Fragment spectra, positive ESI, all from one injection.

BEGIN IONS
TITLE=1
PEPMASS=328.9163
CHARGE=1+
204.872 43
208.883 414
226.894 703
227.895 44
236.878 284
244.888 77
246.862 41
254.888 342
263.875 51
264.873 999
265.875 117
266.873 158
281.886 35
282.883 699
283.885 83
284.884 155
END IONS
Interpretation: Reads as inorganic or metal-containing ion. Estimated probability 0.80. Retention 11.0 min.

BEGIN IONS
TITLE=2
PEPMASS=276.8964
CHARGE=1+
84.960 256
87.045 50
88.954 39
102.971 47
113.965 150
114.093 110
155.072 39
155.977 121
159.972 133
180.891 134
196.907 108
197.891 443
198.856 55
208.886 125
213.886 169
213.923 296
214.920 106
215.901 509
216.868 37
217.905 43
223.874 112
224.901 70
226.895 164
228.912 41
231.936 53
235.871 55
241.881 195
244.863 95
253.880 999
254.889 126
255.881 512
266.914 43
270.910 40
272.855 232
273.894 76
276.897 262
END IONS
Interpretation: Reads as inorganic or metal-containing ion. Estimated probability 0.80. Retention 11.0 min.

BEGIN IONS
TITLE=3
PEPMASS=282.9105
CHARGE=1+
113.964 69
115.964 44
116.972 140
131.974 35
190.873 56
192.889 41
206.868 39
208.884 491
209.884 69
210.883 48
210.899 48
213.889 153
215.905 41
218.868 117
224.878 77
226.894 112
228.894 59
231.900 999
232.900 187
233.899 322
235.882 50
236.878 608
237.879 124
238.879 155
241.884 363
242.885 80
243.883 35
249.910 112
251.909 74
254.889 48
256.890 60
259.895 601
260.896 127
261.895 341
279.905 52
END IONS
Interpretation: Reads as inorganic or metal-containing ion. Estimated probability 0.80. Retention 11.0 min.

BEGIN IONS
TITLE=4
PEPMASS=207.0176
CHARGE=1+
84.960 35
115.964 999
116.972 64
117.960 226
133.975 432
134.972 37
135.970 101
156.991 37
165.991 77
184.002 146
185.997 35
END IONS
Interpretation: Reads as inorganic or metal-containing ion. Estimated probability 0.80. Retention 11.0 min.

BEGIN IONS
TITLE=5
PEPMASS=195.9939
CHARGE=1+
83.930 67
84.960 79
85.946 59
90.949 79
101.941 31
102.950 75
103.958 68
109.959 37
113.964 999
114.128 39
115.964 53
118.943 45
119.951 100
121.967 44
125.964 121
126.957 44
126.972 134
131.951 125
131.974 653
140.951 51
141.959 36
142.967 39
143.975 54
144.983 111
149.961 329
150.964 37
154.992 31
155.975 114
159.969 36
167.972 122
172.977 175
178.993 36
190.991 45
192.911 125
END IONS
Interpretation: Reads as inorganic or metal-containing ion. Estimated probability 0.80. Retention 11.0 min.

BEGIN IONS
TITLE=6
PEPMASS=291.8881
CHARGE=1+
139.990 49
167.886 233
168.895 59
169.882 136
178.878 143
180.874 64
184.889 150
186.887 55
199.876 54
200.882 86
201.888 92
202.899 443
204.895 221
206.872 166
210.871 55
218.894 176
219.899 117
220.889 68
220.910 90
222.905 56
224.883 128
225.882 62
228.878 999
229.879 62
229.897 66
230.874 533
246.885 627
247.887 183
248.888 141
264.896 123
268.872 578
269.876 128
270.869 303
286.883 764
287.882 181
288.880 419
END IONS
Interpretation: Reads as inorganic or metal-containing ion. Estimated probability 0.80. Retention 11.0 min.

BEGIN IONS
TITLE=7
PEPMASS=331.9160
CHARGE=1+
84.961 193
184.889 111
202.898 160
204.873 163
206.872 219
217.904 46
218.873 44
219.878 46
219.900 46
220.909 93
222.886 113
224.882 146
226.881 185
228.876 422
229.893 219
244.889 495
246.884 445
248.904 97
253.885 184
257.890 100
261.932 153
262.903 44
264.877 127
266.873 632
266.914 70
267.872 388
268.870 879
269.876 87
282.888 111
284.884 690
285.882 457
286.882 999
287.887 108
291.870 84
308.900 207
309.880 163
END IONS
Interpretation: Reads as inorganic or metal-containing ion. Estimated probability 0.80. Retention 11.0 min.

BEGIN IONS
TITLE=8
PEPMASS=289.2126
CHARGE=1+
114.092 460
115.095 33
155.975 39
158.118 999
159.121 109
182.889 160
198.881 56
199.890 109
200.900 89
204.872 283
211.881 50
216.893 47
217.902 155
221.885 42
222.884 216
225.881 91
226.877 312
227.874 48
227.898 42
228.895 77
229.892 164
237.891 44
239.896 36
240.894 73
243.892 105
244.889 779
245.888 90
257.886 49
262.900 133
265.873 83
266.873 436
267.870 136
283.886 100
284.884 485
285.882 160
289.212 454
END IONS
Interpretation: Reads as inorganic or metal-containing ion. Estimated probability 0.80. Retention 11.0 min.

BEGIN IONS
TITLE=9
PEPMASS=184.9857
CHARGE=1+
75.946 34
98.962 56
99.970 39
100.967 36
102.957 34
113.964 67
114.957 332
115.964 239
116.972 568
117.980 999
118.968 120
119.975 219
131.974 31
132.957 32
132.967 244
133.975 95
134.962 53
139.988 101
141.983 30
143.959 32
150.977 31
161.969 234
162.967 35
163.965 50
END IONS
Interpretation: Reads as inorganic or metal-containing ion. Estimated probability 0.80. Retention 11.0 min.

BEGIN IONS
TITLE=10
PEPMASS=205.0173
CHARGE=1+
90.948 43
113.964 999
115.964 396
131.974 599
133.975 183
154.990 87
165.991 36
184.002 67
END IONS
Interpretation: Reads as inorganic or metal-containing ion. Estimated probability 0.80. Retention 11.0 min.

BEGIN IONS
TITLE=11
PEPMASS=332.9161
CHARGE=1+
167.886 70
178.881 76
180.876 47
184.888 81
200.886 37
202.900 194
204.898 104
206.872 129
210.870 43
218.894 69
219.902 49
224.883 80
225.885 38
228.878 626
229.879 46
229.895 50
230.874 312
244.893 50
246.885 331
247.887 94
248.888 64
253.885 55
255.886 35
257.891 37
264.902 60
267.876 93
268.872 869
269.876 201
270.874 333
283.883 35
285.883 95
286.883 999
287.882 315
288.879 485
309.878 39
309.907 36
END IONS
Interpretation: Reads as inorganic or metal-containing ion. Estimated probability 0.80. Retention 11.0 min.

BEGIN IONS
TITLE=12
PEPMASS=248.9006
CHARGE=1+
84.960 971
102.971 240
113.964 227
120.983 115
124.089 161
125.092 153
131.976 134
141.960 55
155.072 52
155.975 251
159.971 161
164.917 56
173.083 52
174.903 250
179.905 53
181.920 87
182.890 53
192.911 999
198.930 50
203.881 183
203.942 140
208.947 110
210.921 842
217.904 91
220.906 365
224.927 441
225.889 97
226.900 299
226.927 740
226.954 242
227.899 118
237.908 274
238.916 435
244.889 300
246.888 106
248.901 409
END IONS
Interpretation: Reads as inorganic or metal-containing ion. Estimated probability 0.80. Retention 11.1 min.

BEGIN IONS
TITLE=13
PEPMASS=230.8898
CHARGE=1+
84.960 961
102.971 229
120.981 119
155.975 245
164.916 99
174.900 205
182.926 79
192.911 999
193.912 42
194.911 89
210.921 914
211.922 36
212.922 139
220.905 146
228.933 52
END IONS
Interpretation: Reads as inorganic or metal-containing ion. Estimated probability 0.80. Retention 11.0 min.

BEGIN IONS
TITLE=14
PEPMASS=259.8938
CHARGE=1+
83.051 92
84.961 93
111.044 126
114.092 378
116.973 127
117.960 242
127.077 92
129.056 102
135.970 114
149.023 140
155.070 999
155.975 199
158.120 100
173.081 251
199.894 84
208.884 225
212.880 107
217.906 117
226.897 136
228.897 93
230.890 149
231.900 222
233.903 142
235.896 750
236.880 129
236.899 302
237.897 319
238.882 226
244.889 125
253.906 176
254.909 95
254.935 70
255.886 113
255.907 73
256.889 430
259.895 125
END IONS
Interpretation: Reads as inorganic or metal-containing ion. Estimated probability 0.80. Retention 11.0 min.

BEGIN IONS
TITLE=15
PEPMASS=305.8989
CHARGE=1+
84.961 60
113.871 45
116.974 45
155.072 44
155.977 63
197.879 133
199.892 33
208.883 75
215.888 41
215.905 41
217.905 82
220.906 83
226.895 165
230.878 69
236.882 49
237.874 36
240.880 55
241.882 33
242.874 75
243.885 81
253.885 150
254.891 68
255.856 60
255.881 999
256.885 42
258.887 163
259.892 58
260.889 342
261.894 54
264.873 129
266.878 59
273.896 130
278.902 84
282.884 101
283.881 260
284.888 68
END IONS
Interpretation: Reads as inorganic or metal-containing ion. Estimated probability 0.80. Retention 11.0 min.

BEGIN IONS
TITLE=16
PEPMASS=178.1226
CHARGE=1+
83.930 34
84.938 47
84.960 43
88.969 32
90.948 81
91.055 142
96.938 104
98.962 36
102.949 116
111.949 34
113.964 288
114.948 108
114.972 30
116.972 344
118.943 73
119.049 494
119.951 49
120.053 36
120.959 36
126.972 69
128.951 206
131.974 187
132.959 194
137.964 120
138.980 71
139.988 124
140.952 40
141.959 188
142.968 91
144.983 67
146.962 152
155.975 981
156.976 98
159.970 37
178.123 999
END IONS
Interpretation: Best ion formula, uncertain: C11H16NO+. Much of the strong signal is not assigned to this ion. Retention 11.0 min.

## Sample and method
Organism: Homo sapiens
Mass spectrometer: Q Exactive
Preparation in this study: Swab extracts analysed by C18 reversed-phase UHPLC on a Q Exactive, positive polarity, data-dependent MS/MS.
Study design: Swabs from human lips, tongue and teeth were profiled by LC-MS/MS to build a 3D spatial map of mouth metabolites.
Material: mouth swab
Method: C18 RP-UHPLC, Q Exactive, positive mode
Title: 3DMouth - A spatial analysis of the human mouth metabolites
